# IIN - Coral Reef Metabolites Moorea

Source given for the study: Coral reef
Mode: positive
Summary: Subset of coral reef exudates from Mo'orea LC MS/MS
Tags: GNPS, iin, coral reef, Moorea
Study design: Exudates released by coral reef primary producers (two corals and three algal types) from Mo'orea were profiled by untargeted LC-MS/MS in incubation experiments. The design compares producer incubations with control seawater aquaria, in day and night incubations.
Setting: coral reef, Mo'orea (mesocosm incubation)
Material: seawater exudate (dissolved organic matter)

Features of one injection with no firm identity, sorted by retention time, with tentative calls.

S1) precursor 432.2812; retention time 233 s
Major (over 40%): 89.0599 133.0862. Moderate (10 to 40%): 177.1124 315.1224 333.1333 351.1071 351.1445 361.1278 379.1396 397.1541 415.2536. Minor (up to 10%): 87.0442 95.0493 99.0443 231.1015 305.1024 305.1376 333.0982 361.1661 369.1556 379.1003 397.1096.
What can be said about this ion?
[M+NH4]+ of C18H38O10; probably Nonaethylene glycol, OCCOCCOCCOCCOCCOCCOCCOCCOCCO or a near isomer. Likely class: Organooxygen compounds. Estimated probability 0.83.
Assigned peaks: 415.2536 C18H39O10+ (NH3 lost) | 231.1015 C14H15O3+ | 177.1124 C8H17O4+ | 133.0862 C6H13O3+ | 99.0443 C5H7O2+ | 95.0493 C6H7O+ | 89.0599 C4H9O2+ | 87.0442 C4H7O2+
Chance of each structure for C18H38O10 [M+NH4]+: Nonaethylene glycol, OCCOCCOCCOCCOCCOCCOCCOCCOCCO, p=0.46 | other, p=0.54

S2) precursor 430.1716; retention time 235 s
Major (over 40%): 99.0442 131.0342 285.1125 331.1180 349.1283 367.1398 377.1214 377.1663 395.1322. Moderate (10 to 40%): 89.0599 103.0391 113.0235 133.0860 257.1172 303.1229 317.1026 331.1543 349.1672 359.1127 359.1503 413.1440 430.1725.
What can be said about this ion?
Ion C19H28NO10+, likely [M+NH4]+ of C19H24O10; structure open. Estimated probability 0.94.
Assigned peaks: 430.1725 C19H28NO10+ (precursor) | 413.1440 C19H25O10+ (NH3 lost) | 367.1398 C18H23O8+ (CH5NO2 lost) | 359.1127 C19H19O7+ (H9NO3 lost) | 349.1283 C18H21O7+ (CH7NO3 lost) | 331.1180 C18H19O6+ (CH9NO4 lost) | 317.1026 C17H17O6+ | 303.1229 C17H19O5+ | 285.1125 C17H17O4+ | 257.1172 C16H17O3+ | 133.0860 C6H13O3+ | 131.0342 C5H7O4+ | 113.0235 C5H5O3+ | 103.0391 C4H7O3+ | 99.0442 C5H7O2+ | 89.0599 C4H9O2+

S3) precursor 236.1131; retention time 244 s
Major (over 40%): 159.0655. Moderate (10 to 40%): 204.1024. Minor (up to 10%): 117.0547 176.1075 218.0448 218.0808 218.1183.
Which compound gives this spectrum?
[M+NH4]+ of C9H14O6, probably triacetin, CC(=O)OCC(COC(C)=O)OC(C)=O. This scan alone may not settle the call. Estimated probability 0.74.
Assigned peaks: 159.0655 C7H11O4+ (C2H7NO2 lost)
Chance of each structure for C9H14O6 [M+NH4]+: triacetin, CC(=O)OCC(COC(C)=O)OC(C)=O, p=0.74 | 1,1-diacetyloxypropan-2-yl acetate, CC(=O)OC(C)C(OC(C)=O)OC(C)=O, p=0.05 | [2-acetyloxy-2-(2-oxopropoxy)ethyl] acetate, CC(=O)COC(COC(C)=O)OC(C)=O, p=0.04 | other, p=0.17

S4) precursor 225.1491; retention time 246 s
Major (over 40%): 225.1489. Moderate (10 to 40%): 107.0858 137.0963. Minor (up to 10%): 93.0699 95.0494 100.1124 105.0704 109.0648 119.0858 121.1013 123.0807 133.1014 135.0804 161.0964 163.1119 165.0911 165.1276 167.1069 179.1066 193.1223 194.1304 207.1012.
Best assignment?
Ion C13H21O3+, likely [M+H]+ of C13H20O3; structure open. Estimated probability 0.86.
Assigned peaks: 225.1489 C13H21O3+ (precursor) | 194.1304 C12H18O2+• | 193.1223 C12H17O2+ (CH4O lost) | 179.1066 C11H15O2+ (C2H6O lost) | 167.1069 C10H15O2+ (C3H6O lost) | 165.1276 C11H17O+ (C2H4O2 lost) | 165.0911 C10H13O2+ (C3H8O lost) | 163.1119 C11H15O+ (C2H6O2 lost) | 161.0964 C11H13O+ (C2H8O2 lost) | 137.0963 C9H13O+ (C4H8O2 lost) | 135.0804 C9H11O+ (C4H10O2 lost) | 133.1014 C10H13+ (C3H8O3 lost) | 123.0807 C8H11O+ | 121.1013 C9H13+ | 119.0858 C9H11+ | 109.0648 C7H9O+ | 107.0858 C8H11+ | 105.0704 C8H9+ | 95.0494 C6H7O+ | 93.0699 C7H9+

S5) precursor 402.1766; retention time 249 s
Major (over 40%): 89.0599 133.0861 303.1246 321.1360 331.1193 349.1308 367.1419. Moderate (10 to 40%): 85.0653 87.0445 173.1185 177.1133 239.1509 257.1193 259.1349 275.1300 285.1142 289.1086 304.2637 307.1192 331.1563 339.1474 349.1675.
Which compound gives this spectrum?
The ion is C18H28NO9+. This scan alone may not settle the call.

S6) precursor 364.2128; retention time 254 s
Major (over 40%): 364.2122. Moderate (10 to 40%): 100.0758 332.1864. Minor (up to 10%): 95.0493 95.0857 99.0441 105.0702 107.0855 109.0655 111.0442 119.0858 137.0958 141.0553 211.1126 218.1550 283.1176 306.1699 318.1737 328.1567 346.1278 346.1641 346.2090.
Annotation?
Tentative composition C20H30NO5+. This scan alone may not settle the call. Estimated probability 0.78.
Assigned peaks: 364.2122 C20H30NO5+ (precursor) | 332.1864 C19H26NO4+ (CH4O lost) | 306.1699 C17H24NO4+ (C3H6O lost) | 218.1550 C14H20NO+ | 141.0553 C7H9O3+ | 137.0958 C9H13O+ | 119.0858 C9H11+ | 111.0442 C6H7O2+ | 109.0655 C7H9O+ | 107.0855 C8H11+ | 105.0702 C8H9+ | 99.0441 C5H7O2+ | 95.0857 C7H11+ | 95.0493 C6H7O+

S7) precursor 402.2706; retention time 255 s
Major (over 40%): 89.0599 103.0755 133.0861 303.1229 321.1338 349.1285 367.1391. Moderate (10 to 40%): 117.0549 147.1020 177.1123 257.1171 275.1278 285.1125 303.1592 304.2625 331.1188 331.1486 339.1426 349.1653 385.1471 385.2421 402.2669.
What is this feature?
Tentatively COCCOCCOCCOCCOCCOCCOCCOCCO or a related isomer (C17H36O9, [M+NH4]+).

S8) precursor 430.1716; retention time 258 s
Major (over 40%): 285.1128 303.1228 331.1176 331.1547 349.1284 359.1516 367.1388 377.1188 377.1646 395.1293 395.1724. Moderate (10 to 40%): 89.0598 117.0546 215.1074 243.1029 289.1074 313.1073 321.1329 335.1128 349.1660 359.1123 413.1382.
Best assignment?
Ion C19H28NO10+, likely [M+NH4]+ of C19H24O10; structure open. Estimated probability 0.96.
Assigned peaks: 367.1388 C18H23O8+ (CH5NO2 lost) | 359.1123 C19H19O7+ (H9NO3 lost) | 349.1284 C18H21O7+ (CH7NO3 lost) | 335.1128 C17H19O7+ (C2H9NO3 lost) | 331.1176 C18H19O6+ (CH9NO4 lost) | 321.1329 C17H21O6+ | 313.1073 C18H17O5+ | 303.1228 C17H19O5+ | 289.1074 C16H17O5+ | 285.1128 C17H17O4+ | 215.1074 C14H15O2+ | 117.0546 C5H9O3+ | 89.0598 C4H9O2+

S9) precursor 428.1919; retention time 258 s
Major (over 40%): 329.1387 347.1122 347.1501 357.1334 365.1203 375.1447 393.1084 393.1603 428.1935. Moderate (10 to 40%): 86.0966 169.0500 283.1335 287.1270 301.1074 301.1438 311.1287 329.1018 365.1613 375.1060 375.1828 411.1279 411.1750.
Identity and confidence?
The ion is C20H30NO9+. Estimated probability 1.00.
Assigned peaks: 428.1935 C20H30NO9+ (precursor) | 375.1447 C20H23O7+ (2 H2O + NH3 lost) | 357.1334 C20H21O6+ (H9NO3 lost) | 347.1501 C19H23O6+ (CH7NO3 lost) | 347.1122 C18H19O7+ (C2H11NO2 lost) | 329.1387 C19H21O5+ (CH9NO4 lost) | 329.1018 C18H17O6+ (C2H13NO3 lost) | 311.1287 C19H19O4+ | 301.1438 C18H21O4+ | 301.1074 C17H17O5+ | 283.1335 C18H19O3+ | 169.0500 C8H9O4+

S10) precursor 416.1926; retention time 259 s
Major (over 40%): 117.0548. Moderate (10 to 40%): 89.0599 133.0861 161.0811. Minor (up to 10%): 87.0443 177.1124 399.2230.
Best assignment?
Tentative composition C19H30NO9+. Estimated probability 0.56.
Assigned peaks: 177.1124 C8H17O4+ | 161.0811 C7H13O4+ | 133.0861 C6H13O3+ | 117.0548 C5H9O3+ | 89.0599 C4H9O2+
Chance of each structure for C19H26O9 [M+NH4]+: COC(=O)COCCOCCOCCOCCOC(=O)C(=O)c1ccccc1, p=0.31 | other, p=0.69

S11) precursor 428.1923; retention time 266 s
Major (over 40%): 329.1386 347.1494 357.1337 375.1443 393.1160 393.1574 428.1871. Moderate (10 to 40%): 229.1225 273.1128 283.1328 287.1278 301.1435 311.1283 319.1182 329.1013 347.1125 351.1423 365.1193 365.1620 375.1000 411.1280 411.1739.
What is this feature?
Ion C20H30NO9+, likely [M+NH4]+ of C20H26O9; structure open. Estimated probability 0.97.
Assigned peaks: 428.1871 C20H30NO9+ (precursor) | 375.1443 C20H23O7+ (2 H2O + NH3 lost) | 357.1337 C20H21O6+ (H9NO3 lost) | 347.1494 C19H23O6+ (CH7NO3 lost) | 347.1125 C18H19O7+ (C2H11NO2 lost) | 329.1386 C19H21O5+ (CH9NO4 lost) | 329.1013 C18H17O6+ (C2H13NO3 lost) | 319.1182 C17H19O6+ | 311.1283 C19H19O4+ | 301.1435 C18H21O4+ | 287.1278 C17H19O4+ | 283.1328 C18H19O3+ | 229.1225 C15H17O2+

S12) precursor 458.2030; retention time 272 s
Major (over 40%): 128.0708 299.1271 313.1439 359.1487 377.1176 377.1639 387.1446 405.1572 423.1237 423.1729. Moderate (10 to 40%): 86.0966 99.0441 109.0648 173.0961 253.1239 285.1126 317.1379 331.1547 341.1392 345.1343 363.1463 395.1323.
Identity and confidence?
The ion is C21H32NO10+. Estimated probability 0.97.
Assigned peaks: 387.1446 C21H23O7+ (H9NO3 lost) | 359.1487 C20H23O6+ (CH9NO4 lost) | 345.1343 C19H21O6+ | 341.1392 C20H21O5+ | 331.1547 C19H23O5+ | 317.1379 C18H21O5+ | 313.1439 C19H21O4+ | 173.0961 C12H13O+ | 109.0648 C7H9O+ | 99.0441 C5H7O2+

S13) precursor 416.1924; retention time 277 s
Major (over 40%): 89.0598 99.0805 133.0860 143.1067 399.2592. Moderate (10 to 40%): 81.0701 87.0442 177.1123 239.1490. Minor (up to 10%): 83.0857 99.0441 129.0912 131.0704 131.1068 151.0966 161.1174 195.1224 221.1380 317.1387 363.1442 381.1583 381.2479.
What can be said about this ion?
Ion C19H30NO9+, likely [M+NH4]+ of C19H26O9; structure open. Estimated probability 0.87.
Assigned peaks: 363.1442 C19H23O7+ (2 H2O + NH3 lost) | 239.1490 C10H23O6+ | 221.1380 C10H21O5+ | 195.1224 C8H19O5+ | 177.1123 C8H17O4+ | 161.1174 C8H17O3+ | 151.0966 C6H15O4+ | 143.1067 C8H15O2+ | 133.0860 C6H13O3+ | 131.0704 C6H11O3+ | 99.0805 C6H11O+ | 99.0441 C5H7O2+ | 89.0598 C4H9O2+ | 87.0442 C4H7O2+ | 83.0857 C6H11+ | 81.0701 C6H9+

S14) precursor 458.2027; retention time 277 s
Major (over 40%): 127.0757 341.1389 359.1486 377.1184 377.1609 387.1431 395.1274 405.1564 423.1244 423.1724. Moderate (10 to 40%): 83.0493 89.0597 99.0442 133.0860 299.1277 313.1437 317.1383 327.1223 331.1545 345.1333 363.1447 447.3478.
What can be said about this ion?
The ion is C21H32NO10+. Estimated probability 0.99.
Assigned peaks: 387.1431 C21H23O7+ (H9NO3 lost) | 377.1609 C20H25O7+ (CH7NO3 lost) | 363.1447 C19H23O7+ (C2H9NO3 lost) | 359.1486 C20H23O6+ (CH9NO4 lost) | 345.1333 C19H21O6+ | 341.1389 C20H21O5+ | 331.1545 C19H23O5+ | 327.1223 C19H19O5+ | 317.1383 C18H21O5+ | 313.1437 C19H21O4+ | 299.1277 C18H19O4+ | 133.0860 C6H13O3+ | 127.0757 C7H11O2+ | 99.0442 C5H7O2+ | 89.0597 C4H9O2+ | 83.0493 C5H7O+

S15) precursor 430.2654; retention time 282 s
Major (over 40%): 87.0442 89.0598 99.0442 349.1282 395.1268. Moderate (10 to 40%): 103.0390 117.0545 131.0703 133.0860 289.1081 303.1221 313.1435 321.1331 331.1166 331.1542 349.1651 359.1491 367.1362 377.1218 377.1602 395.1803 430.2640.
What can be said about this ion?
The ion is C18H40NO10+. This scan alone may not settle the call. Some main peaks are unassigned, so the spectrum may be mixed.

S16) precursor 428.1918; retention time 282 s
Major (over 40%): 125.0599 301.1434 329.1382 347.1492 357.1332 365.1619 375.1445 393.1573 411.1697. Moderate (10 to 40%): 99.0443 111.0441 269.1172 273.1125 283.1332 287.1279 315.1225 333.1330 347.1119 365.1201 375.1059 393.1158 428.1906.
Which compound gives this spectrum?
Ion C20H30NO9+, likely [M+NH4]+ of C20H26O9; structure open. Estimated probability 0.96.
Assigned peaks: 428.1906 C20H30NO9+ (precursor) | 375.1445 C20H23O7+ (2 H2O + NH3 lost) | 357.1332 C20H21O6+ (H9NO3 lost) | 347.1492 C19H23O6+ (CH7NO3 lost) | 347.1119 C18H19O7+ (C2H11NO2 lost) | 333.1330 C18H21O6+ (C2H9NO3 lost) | 329.1382 C19H21O5+ (CH9NO4 lost) | 315.1225 C18H19O5+ | 301.1434 C18H21O4+ | 287.1279 C17H19O4+ | 283.1332 C18H19O3+ | 269.1172 C17H17O3+ | 125.0599 C7H9O2+ | 111.0441 C6H7O2+ | 99.0443 C5H7O2+

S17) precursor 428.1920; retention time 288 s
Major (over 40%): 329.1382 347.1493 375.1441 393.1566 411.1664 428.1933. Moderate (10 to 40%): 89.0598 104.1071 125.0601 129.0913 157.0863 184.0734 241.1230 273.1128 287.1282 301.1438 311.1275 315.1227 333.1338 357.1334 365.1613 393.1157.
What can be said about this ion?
The ion is C20H30NO9+. Estimated probability 1.00.
Assigned peaks: 428.1933 C20H30NO9+ (precursor) | 411.1664 C20H27O9+ (NH3 lost) | 375.1441 C20H23O7+ (2 H2O + NH3 lost) | 357.1334 C20H21O6+ (H9NO3 lost) | 347.1493 C19H23O6+ (CH7NO3 lost) | 333.1338 C18H21O6+ (C2H9NO3 lost) | 329.1382 C19H21O5+ (CH9NO4 lost) | 315.1227 C18H19O5+ | 311.1275 C19H19O4+ | 301.1438 C18H21O4+ | 287.1282 C17H19O4+ | 184.0734 C9H12O4+• | 157.0863 C8H13O3+ | 129.0913 C7H13O2+ | 125.0601 C7H9O2+ | 89.0598 C4H9O2+

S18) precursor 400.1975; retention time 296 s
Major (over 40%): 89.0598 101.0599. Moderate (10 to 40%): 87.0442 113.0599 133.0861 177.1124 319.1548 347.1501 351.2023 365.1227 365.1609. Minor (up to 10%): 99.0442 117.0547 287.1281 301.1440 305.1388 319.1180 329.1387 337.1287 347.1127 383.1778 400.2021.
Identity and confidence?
Ion C19H30NO8+, likely [M+NH4]+ of C19H26O8; structure open. This scan alone may not settle the call. Estimated probability 0.87.
Assigned peaks: 365.1609 C19H25O7+ (H2O + NH3 lost) | 347.1501 C19H23O6+ (2 H2O + NH3 lost) | 337.1287 C17H21O7+ (C2H9NO lost) | 329.1387 C19H21O5+ (H9NO3 lost) | 319.1548 C18H23O5+ (CH7NO3 lost) | 319.1180 C17H19O6+ (C2H11NO2 lost) | 305.1388 C17H21O5+ (C2H9NO3 lost) | 301.1440 C18H21O4+ (CH9NO4 lost) | 287.1281 C17H19O4+ | 177.1124 C8H17O4+ | 133.0861 C6H13O3+ | 117.0547 C5H9O3+ | 113.0599 C6H9O2+ | 101.0599 C5H9O2+ | 99.0442 C5H7O2+ | 89.0598 C4H9O2+ | 87.0442 C4H7O2+

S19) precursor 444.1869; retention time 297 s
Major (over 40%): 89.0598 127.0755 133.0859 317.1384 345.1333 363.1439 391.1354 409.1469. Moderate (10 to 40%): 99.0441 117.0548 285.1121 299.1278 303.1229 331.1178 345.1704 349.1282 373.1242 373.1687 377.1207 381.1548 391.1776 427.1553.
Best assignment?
Ion C20H30NO10+, likely [M+NH4]+ of C20H26O10; structure open. Estimated probability 0.96.
Assigned peaks: 381.1548 C19H25O8+ (CH5NO2 lost) | 363.1439 C19H23O7+ (CH7NO3 lost) | 349.1282 C18H21O7+ (C2H9NO3 lost) | 345.1333 C19H21O6+ (CH9NO4 lost) | 331.1178 C18H19O6+ | 317.1384 C18H21O5+ | 303.1229 C17H19O5+ | 299.1278 C18H19O4+ | 285.1121 C17H17O4+ | 133.0859 C6H13O3+ | 127.0755 C7H11O2+ | 117.0548 C5H9O3+ | 99.0441 C5H7O2+ | 89.0598 C4H9O2+

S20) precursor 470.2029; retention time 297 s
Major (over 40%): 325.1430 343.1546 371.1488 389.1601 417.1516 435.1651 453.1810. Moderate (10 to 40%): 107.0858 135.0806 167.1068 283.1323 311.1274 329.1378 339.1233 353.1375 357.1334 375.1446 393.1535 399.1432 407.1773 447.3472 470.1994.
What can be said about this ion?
Ion C22H32NO10+, likely [M+NH4]+ of C22H28O10; structure open. Estimated probability 0.91.
Assigned peaks: 470.1994 C22H32NO10+ (precursor) | 435.1651 C22H27O9+ (H2O + NH3 lost) | 399.1432 C22H23O7+ (H9NO3 lost) | 389.1601 C21H25O7+ (CH7NO3 lost) | 375.1446 C20H23O7+ (C2H9NO3 lost) | 371.1488 C21H23O6+ (CH9NO4 lost) | 357.1334 C20H21O6+ | 343.1546 C20H23O5+ | 339.1233 C20H19O5+ | 329.1378 C19H21O5+ | 325.1430 C20H21O4+ | 311.1274 C19H19O4+ | 167.1068 C10H15O2+ | 135.0806 C9H11O+ | 107.0858 C8H11+

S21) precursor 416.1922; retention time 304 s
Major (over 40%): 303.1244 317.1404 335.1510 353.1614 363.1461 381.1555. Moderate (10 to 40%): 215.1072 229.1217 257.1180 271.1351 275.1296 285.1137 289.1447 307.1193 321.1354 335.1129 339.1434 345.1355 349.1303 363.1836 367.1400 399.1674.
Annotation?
Ion C19H30NO9+, likely [M+NH4]+ of C19H26O9; structure open.

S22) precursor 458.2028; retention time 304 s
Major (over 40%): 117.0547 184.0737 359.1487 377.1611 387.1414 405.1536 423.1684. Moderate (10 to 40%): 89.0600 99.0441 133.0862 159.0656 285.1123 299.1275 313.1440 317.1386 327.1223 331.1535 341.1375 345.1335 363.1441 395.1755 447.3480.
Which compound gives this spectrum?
Low-mass fragments fit 159.0656 C7H11O4+, 133.0862 C6H13O3+, 117.0547 C5H9O3+, 99.0441 C5H7O2+, 89.0600 C4H9O2+.
